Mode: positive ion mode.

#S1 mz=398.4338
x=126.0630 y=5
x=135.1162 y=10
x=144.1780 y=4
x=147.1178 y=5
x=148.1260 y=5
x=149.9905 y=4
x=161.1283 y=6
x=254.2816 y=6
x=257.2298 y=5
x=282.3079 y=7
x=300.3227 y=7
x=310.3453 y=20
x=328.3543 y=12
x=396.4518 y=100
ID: Tentative composition C26H56NO+. This scan alone may not settle the call. Much of the strong signal is not assigned to this ion. RT = 10.1 min

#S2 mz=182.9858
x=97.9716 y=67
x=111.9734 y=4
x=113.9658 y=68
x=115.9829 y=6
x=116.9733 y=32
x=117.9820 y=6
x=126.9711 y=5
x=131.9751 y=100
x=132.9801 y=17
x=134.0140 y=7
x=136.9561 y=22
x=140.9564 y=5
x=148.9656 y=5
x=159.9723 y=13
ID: Reads as inorganic or metal-containing ion. RT = 12.6 min

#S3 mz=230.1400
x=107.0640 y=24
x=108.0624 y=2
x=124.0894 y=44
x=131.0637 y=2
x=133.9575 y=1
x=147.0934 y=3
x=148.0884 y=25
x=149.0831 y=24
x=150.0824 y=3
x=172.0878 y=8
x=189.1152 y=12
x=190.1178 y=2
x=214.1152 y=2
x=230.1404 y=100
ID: The ion is C12H16N5+. Likely class: Diazines. This scan alone may not settle the call. RT = 12.3 min

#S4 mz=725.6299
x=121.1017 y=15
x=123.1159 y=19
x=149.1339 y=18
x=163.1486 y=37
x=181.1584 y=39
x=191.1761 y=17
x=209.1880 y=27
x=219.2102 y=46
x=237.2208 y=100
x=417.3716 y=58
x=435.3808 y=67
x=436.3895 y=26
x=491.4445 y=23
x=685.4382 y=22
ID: Tentative composition C44H85O7+. This scan alone may not settle the call. RT = 10.1 min

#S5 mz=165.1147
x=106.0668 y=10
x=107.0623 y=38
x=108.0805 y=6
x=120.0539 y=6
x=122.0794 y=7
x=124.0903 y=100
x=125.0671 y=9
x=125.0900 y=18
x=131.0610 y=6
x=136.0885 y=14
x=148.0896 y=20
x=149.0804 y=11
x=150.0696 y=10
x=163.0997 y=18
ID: Precursor loses NH3 to 148.0896. By mass alone: 106.0668 C7H8N+. No confident formula. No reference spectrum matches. RT = 12.3 min

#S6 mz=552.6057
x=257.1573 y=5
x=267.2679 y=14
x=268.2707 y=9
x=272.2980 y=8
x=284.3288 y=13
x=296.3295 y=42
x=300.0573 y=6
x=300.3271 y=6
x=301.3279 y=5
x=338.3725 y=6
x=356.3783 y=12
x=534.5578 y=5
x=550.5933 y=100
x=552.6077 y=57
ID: Tentative composition C37H78NO+. RT = 10.5 min

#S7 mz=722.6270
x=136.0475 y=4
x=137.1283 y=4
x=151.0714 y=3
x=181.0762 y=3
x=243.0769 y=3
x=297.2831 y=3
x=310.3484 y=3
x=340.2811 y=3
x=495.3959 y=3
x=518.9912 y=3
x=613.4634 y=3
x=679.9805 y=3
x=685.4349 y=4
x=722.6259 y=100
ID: The ion is C42H85NNaO6+. This ion alone may not settle the call. RT = 11.5 min

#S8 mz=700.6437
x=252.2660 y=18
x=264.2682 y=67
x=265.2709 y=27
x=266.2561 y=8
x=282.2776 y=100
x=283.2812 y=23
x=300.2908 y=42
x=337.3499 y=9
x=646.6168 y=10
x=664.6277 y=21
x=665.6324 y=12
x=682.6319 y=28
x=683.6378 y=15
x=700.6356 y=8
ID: Precursor loses 2 H2O to 664.6277. The ion is C42H86NO6+. This scan alone may not settle the call. RT = 11.5 min

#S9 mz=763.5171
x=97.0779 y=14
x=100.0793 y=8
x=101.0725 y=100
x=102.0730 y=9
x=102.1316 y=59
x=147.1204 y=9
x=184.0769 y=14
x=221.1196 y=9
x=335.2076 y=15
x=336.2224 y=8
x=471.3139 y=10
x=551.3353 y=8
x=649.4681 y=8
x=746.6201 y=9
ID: By mass alone: 101.0725 C4H9N2O+. No confident formula. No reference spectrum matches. RT = 10.3 min

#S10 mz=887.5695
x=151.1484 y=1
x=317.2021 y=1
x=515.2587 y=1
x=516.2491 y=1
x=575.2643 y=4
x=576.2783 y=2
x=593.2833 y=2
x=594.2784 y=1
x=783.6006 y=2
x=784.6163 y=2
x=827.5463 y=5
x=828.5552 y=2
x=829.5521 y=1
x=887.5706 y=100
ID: By mass alone: 151.1484 C11H19+. No confident formula. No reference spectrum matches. RT = 10.9 min

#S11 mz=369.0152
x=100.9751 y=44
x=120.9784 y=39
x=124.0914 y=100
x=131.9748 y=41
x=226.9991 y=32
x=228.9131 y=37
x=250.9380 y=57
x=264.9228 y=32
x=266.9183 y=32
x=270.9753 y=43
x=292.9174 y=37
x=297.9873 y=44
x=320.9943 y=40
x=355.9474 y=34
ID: Tentative composition C12H16KN2O5P2+. This scan alone may not settle the call. RT = 12.6 min

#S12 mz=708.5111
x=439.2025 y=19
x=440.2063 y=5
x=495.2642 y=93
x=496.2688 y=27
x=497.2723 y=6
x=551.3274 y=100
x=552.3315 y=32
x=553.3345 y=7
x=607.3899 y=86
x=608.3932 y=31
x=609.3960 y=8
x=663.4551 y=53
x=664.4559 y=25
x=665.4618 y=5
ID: Precursor loses C2H7N to 663.4551. Candidate ion formulas, none certain: C37H75NO9P+, score 0.10. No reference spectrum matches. RT = 10.2 min

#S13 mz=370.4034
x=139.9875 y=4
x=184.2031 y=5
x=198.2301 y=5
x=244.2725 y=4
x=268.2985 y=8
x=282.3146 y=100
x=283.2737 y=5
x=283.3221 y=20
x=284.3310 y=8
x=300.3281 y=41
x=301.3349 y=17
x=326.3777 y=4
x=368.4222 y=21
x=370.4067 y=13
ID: Tentative composition C24H52NO+. This scan alone may not settle the call. RT = 11.4 min

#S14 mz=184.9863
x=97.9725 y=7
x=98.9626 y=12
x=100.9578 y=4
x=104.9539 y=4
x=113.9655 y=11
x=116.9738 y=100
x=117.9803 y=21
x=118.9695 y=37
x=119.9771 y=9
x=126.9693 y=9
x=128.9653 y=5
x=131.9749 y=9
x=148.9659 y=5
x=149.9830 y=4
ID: Reads as inorganic or metal-containing ion. RT = 12.4 min

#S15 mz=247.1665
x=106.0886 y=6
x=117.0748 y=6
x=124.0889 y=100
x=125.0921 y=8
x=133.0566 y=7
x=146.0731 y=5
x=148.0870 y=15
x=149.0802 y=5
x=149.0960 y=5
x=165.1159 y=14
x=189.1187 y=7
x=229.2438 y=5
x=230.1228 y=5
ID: Tentative composition C12H19N6+. This scan alone may not settle the call. Much of the strong signal is not assigned to this ion. RT = 10.6 min

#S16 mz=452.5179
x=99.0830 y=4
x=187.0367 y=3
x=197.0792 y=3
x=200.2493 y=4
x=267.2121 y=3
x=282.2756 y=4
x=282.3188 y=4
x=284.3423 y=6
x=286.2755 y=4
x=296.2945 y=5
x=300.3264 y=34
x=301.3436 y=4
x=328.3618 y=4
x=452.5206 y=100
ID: Tentative composition C31H66N+. RT = 10.5 min

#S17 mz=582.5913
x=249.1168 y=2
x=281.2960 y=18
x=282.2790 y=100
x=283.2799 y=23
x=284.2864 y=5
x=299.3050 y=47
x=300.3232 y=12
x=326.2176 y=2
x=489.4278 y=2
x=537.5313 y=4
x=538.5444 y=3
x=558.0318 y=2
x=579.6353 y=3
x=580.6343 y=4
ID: [M+NH4]+ of C36H72N2O2; a weak lead is N-[2-(hexadecanoylamino)ethyl]octadecanamide, CCCCCCCCCCCCCCCCCC(=O)NCCNC(=O)CCCCCCCCCCCCCCC or something close to it. This scan alone may not settle the call. RT = 10.4 min.
Ranked candidates for C36H72N2O2 [M+NH4]+: N-[2-(hexadecanoylamino)ethyl]octadecanamide, CCCCCCCCCCCCCCCCCC(=O)NCCNC(=O)CCCCCCCCCCCCCCC (67%); something else (33%)

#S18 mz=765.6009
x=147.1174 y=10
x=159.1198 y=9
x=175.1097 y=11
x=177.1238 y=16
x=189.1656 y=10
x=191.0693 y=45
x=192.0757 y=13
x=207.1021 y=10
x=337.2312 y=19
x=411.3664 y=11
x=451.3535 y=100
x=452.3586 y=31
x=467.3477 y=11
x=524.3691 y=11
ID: By mass alone: 147.1174 C11H15+. No confident formula. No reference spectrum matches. RT = 11.8 min

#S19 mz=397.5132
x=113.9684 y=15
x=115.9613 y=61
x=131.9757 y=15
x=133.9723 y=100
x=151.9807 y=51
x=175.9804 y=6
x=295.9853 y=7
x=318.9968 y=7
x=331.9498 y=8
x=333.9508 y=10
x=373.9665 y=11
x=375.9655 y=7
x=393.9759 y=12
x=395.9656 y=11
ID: Reads as inorganic or metal-containing ion. RT = 12.8 min

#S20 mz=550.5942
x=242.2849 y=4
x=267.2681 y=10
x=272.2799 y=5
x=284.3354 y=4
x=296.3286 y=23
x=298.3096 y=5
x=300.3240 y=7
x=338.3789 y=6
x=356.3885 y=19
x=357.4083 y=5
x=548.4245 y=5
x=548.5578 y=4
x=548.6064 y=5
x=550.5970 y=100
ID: Tentative composition C37H76NO+. This scan alone may not settle the call. RT = 12.0 min

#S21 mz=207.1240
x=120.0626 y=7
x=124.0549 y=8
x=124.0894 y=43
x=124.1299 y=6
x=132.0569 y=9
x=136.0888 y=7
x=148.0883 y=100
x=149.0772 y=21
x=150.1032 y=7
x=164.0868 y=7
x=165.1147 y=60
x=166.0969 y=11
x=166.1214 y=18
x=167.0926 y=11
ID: Precursor loses C2H2O to 165.1147. Ion C10H15N4O+, likely [M+H]+ of C10H14N4O; structure open. RT = 12.2 min

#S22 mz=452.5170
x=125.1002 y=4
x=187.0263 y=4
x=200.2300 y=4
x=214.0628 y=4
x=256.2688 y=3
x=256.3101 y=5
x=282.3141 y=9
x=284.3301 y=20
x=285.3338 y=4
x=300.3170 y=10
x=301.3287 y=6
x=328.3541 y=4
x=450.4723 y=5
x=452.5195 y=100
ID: Tentative composition C31H66N+. RT = 11.9 min

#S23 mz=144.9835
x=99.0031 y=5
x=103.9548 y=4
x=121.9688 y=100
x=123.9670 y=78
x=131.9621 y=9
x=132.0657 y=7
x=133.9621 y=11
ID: Reads as inorganic or metal-containing ion. RT = 12.2 min

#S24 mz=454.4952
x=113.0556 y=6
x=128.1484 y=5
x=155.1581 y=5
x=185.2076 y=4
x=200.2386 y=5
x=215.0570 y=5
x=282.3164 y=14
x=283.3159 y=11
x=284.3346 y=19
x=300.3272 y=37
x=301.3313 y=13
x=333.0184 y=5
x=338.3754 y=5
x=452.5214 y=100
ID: Tentative composition C30H64NO+. This scan alone may not settle the call. RT = 10.7 min

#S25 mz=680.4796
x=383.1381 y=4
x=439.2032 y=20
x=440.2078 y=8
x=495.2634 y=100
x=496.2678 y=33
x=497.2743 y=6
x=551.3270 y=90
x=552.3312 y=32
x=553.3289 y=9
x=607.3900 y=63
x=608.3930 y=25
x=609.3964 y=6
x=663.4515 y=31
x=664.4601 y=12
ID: The ion is C42H67NO4P+. This scan alone may not settle the call. RT = 10.3 min

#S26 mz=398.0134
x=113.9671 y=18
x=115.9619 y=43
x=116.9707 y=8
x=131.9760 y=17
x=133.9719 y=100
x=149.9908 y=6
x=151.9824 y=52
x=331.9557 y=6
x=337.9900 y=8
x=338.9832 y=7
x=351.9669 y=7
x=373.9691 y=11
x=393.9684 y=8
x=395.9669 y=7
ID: Reads as inorganic or metal-containing ion. RT = 12.8 min

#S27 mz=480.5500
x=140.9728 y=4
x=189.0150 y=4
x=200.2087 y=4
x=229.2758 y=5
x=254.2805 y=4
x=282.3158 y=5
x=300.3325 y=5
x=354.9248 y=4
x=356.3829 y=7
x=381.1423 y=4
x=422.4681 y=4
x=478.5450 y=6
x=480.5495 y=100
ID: Tentative composition C33H70N+. RT = 11.6 min

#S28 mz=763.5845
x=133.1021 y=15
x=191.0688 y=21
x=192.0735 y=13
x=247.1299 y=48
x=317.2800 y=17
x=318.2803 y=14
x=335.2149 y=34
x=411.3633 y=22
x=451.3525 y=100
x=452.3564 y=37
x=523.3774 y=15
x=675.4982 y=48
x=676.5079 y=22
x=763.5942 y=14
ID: By mass alone: 133.1021 C10H13+. No confident formula. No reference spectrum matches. RT = 11.2 min

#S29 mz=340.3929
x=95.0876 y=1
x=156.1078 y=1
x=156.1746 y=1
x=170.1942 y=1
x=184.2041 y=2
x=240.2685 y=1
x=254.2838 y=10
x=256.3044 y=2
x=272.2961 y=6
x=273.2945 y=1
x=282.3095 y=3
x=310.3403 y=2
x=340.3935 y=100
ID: The ion is C23H50N+. This scan alone may not settle the call. RT = 10.6 min

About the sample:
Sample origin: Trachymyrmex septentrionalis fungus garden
Instrument: maXis
Treatment: untreated (dry)
Time: day 2
Material: fungus garden
Extract: dichloromethane:methanol 2:1
Title: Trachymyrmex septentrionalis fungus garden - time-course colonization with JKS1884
